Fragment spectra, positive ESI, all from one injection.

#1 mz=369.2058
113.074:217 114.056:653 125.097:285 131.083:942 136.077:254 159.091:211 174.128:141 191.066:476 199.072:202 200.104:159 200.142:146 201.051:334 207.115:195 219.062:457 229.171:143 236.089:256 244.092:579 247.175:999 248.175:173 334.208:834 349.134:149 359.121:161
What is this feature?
Small ions: 174.128 C12H16N+, 159.091 C10H11N2+. Commonly read as 159.091 (tryptophan immonium), though other structures fit. Observed at 161 s.

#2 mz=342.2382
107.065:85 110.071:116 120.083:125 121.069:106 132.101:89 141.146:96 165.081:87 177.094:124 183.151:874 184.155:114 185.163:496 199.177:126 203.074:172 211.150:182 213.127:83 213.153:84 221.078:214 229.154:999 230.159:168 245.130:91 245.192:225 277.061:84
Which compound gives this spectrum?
Ion C17H32N3O4+, likely [M+H]+ of C17H31N3O4; structure open. Much of the strong signal is not assigned to this ion. Observed at 177 s.

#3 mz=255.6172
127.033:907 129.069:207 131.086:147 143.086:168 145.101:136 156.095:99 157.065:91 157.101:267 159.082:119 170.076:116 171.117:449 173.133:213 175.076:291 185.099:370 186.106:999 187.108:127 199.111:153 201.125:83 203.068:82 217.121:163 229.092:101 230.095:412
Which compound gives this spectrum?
Unassigned. Observed at 164 s.

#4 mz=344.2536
119.085:85[C9H11+] 129.067:89 142.122:87[C8H16NO+] 183.149:673[C10H19N2O+ (C7H15NO3 lost)] 184.158:149 185.164:975 186.163:93 187.111:89[C13H15O+ (C4H19N3O3 lost)] 187.146:143 199.182:225 202.107:81[C9H16NO4+ (C8H18N2 lost)] 203.074:139 203.111:96 211.144:155[C11H19N2O2+ (C6H15NO2 lost)] 215.138:128[C10H19N2O3+ (C7H15NO lost)] 226.127:84 229.154:999[C11H21N2O3+ (C6H13NO lost)] 230.159:284 233.157:89 245.188:213[C15H23N3+•] 246.194:109 265.089:103
Annotation?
Ion C17H34N3O4+, likely [M+H]+ of C17H33N3O4; structure open. This scan alone may not settle the call. (p = 0.75). Observed at 179 s.
Chance of each structure for C17H33N3O4 [M+H]+: 16% Val-Ile-Ile, CCC(C)C(NC(=O)C(NC(=O)C(N)C(C)C)C(C)CC)C(=O)O | 10% Val-Leu-Ile, CCC(C)C(NC(=O)C(CC(C)C)NC(=O)C(N)C(C)C)C(=O)O | 3% Val-Ile-Leu, CCC(C)C(NC(=O)C(N)C(C)C)C(=O)NC(CC(C)C)C(=O)O | 71% something else

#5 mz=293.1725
95.053:9 100.116:12 102.092:24 107.053:16 120.082:9 123.118:20 126.054:12 136.081:10 144.065:10 145.049:55[C6H9O4+ (C9H17Na lost)] 148.038:12 150.959:9 161.076:9 170.063:11 183.056:10 202.105:55 216.119:9 229.125:11 231.133:14 275.162:179[C15H24NaO3+ (H2O lost)] 276.157:17 293.172:999[C15H26NaO4+ (precursor)]
Identity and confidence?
Ion formula C15H26NaO4+; adduct and structure open. This scan alone may not settle the call. (p = 0.90). Observed at 166 s.

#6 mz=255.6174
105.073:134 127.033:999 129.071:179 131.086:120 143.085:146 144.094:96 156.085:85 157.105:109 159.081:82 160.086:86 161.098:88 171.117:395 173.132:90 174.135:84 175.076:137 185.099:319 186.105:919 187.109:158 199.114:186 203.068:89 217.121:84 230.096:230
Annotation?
No confident match or formula. Observed at 162 s.

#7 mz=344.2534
120.085:100 125.106:71[C7H13N2+] 131.084:61 132.102:92[C6H14NO2+] 136.081:46 142.117:50 145.101:52[C11H13+ (C6H21N3O4 lost)] 147.054:63 169.075:71 170.098:53 183.148:104 185.165:200[C10H21N2O+ (C7H13NO3 lost)] 186.077:57[C8H12NO4+ (C9H22N2 lost)] 187.147:169 197.125:46 199.107:60[C9H15N2O3+ (C8H19NO lost)] 199.183:179 225.095:52 229.154:999[C11H21N2O3+ (C6H13NO lost)] 230.158:109 233.147:57 254.031:50
Which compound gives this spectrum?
Ion C17H34N3O4+, likely [M+H]+ of C17H33N3O4; structure open. This scan alone may not settle the call. (p = 0.75). Observed at 180 s.
Chance of each structure for C17H33N3O4 [M+H]+: 16% Val-Ile-Ile, CCC(C)C(NC(=O)C(NC(=O)C(N)C(C)C)C(C)CC)C(=O)O | 10% Val-Leu-Ile, CCC(C)C(NC(=O)C(CC(C)C)NC(=O)C(N)C(C)C)C(=O)O | 3% Val-Ile-Leu, CCC(C)C(NC(=O)C(N)C(C)C)C(=O)NC(CC(C)C)C(=O)O | 71% something else

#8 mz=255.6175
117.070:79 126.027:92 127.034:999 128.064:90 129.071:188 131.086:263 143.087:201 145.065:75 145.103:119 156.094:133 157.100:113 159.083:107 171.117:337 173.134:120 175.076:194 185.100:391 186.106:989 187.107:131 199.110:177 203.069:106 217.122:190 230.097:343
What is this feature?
No annotation. Observed at 166 s.

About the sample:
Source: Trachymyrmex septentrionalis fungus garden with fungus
Acquired on: maXis
Material: fungus garden
Strain: JKS1884
Method: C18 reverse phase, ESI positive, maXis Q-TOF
Extract: dichloromethane-methanol 2:1
Dataset: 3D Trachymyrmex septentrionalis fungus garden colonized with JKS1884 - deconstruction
